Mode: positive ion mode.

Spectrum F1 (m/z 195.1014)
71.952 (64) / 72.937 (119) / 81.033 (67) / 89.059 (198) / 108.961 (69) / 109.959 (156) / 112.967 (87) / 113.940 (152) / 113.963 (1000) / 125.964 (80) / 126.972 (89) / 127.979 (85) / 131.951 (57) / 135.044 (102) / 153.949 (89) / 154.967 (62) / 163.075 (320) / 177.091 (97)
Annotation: By mass alone: 89.059 C4H9O2+. Often a marker: 89.059 (polyethylene glycol unit); isomers are possible. No confident formula. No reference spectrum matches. Eluted at 559 s.

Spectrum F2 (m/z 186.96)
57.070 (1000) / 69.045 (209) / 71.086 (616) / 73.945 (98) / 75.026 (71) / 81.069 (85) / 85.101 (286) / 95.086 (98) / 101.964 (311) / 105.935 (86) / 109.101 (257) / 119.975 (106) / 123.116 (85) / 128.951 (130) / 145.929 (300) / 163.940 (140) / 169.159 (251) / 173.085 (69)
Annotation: Likely inorganic or metal-containing ion. This scan alone may not settle the call. Eluted at 576 s.

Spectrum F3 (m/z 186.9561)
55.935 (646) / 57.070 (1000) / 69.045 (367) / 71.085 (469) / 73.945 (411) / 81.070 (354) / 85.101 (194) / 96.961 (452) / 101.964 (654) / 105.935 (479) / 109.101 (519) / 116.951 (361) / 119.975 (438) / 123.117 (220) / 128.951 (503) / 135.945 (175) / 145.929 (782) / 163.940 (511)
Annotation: Likely inorganic or metal-containing ion. This scan alone may not settle the call. Eluted at 562 s.

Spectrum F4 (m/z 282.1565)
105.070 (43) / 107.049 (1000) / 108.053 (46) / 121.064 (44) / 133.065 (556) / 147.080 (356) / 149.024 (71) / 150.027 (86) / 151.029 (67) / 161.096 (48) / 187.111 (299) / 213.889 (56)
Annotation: No confident formula. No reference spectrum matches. Eluted at 559 s.

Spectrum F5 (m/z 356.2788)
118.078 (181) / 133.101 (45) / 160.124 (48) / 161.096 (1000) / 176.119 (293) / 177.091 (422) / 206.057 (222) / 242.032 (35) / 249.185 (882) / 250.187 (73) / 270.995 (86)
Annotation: No confident formula. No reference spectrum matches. Eluted at 577 s.

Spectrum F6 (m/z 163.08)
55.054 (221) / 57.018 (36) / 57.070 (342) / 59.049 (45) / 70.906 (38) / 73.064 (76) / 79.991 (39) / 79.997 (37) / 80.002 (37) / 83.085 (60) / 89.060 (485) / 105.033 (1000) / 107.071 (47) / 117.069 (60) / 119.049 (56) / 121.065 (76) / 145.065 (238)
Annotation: By mass alone: 89.060 C4H9O2+, 83.085 C6H11+, 57.070 C4H9+, 55.054 C4H7+. Often a marker: 89.060 (polyethylene glycol unit); isomers are possible. No confident formula. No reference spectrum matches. Eluted at 577 s.

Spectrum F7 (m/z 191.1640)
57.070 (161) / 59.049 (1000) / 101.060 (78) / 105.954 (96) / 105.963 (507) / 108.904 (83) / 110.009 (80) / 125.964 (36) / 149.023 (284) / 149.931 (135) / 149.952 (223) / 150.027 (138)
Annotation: By mass alone: 59.049 C3H7O+, 57.070 C4H9+. No confident formula. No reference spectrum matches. Eluted at 561 s.

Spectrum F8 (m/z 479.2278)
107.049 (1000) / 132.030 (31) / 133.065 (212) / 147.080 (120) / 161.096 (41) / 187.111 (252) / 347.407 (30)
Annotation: No confident formula. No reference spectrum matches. Eluted at 558 s.

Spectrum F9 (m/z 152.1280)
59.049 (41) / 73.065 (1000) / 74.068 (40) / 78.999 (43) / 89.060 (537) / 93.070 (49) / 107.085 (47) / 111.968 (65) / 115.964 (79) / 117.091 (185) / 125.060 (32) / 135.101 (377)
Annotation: By mass alone: 135.101 C6H15O3+. No confident formula. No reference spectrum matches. Eluted at 559 s.

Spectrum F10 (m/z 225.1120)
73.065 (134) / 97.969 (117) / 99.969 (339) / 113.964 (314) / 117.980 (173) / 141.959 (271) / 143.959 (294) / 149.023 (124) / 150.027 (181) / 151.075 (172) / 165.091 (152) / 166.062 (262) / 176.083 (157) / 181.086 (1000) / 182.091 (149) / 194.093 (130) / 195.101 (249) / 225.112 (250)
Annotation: No confident formula. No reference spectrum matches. Eluted at 567 s.

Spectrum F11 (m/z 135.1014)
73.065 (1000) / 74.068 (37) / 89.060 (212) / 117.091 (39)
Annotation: By mass alone: 89.060 C4H9O2+. Often a marker: 89.060 (polyethylene glycol unit); isomers are possible. No confident formula. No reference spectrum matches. Eluted at 575 s.

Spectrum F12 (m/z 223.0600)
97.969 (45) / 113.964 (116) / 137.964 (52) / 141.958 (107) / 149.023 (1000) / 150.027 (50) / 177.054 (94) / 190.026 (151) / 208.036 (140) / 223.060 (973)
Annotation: No confident formula. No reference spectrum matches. Eluted at 557 s.

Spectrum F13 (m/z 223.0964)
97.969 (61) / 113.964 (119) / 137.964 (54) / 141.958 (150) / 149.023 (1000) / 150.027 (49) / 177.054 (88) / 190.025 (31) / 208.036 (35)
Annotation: No confident formula. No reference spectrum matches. Eluted at 564 s.

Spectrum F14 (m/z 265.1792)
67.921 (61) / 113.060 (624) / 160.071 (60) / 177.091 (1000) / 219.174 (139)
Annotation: No confident formula. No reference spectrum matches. Eluted at 566 s.

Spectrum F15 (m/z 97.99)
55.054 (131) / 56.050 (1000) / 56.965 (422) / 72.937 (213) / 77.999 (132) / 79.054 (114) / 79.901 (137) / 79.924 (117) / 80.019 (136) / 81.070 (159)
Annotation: No confident formula. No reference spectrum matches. Eluted at 569 s.

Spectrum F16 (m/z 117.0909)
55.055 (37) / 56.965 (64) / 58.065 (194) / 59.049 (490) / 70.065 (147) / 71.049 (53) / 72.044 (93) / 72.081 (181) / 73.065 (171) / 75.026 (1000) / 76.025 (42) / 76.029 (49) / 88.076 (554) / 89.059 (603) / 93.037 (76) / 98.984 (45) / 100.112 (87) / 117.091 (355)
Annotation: By mass alone: 89.059 C4H9O2+, 88.076 C4H10NO+, 72.081 C4H10N+, 72.044 C3H6NO+, 70.065 C4H8N+, 59.049 C3H7O+, 58.065 C3H8N+. Often a marker: 89.059 (polyethylene glycol unit); isomers are possible. No confident formula. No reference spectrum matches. Eluted at 555 s.

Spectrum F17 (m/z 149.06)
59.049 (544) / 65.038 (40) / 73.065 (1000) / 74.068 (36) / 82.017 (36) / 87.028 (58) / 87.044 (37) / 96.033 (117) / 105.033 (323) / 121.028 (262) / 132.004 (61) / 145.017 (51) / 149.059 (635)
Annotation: No confident formula. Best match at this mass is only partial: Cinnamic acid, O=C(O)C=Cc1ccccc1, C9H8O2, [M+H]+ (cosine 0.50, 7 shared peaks). Eluted at 569 s.

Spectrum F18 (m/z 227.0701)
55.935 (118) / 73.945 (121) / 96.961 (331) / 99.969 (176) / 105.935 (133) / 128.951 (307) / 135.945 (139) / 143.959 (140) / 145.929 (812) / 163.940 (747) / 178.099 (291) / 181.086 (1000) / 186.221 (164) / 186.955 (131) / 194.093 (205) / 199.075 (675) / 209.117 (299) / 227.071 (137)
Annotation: Likely iron adduct ion: FeC8H20O2Na+. Eluted at 561 s.

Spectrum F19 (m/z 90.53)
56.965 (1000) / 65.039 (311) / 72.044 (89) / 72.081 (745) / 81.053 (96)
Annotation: No confident formula. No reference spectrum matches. Eluted at 561 s.

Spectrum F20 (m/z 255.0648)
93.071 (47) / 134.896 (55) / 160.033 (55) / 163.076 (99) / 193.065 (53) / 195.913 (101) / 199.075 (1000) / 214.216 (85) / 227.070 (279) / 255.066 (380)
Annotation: No confident formula. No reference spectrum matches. Eluted at 558 s.

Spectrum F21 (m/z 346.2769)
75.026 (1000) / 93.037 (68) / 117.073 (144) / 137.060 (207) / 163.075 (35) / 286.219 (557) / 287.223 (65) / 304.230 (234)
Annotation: No confident formula. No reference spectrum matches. Eluted at 567 s.

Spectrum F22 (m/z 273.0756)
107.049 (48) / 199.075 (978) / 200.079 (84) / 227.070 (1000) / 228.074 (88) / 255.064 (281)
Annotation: No confident formula. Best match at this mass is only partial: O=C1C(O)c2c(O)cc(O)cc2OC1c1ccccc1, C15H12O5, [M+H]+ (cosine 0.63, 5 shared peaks). Eluted at 564 s.

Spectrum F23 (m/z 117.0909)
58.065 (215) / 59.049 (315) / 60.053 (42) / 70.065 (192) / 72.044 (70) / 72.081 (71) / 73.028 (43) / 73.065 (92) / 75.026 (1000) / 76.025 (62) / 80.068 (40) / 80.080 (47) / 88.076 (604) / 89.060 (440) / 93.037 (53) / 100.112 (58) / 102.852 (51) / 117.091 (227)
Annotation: By mass alone: 89.060 C4H9O2+, 88.076 C4H10NO+, 72.081 C4H10N+, 72.044 C3H6NO+, 70.065 C4H8N+, 59.049 C3H7O+, 58.065 C3H8N+. Often a marker: 89.060 (polyethylene glycol unit), 70.065 (proline immonium); isomers are possible. No confident formula. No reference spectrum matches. Eluted at 576 s.

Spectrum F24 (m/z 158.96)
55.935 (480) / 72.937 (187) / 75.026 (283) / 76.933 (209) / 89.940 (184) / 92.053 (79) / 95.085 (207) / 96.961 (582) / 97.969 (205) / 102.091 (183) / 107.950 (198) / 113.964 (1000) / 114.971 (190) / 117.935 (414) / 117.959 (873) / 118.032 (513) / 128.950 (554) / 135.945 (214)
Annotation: Likely inorganic or metal-containing ion. Eluted at 561 s.

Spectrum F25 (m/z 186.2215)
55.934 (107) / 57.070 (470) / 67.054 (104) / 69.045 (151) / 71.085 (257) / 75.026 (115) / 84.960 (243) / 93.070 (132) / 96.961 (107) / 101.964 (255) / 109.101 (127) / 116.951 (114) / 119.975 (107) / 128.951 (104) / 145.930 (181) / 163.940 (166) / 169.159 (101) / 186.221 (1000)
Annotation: By mass alone: 71.085 C5H11+, 57.070 C4H9+. No confident formula. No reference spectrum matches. Eluted at 567 s.

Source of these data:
Listed for the study as a whole: Bacteria, Fungi
MS platform: Q Exactive Plus
Extract: ethanol swab extract
Method: reverse phase LC-MS/MS, Q Exactive Plus
Material: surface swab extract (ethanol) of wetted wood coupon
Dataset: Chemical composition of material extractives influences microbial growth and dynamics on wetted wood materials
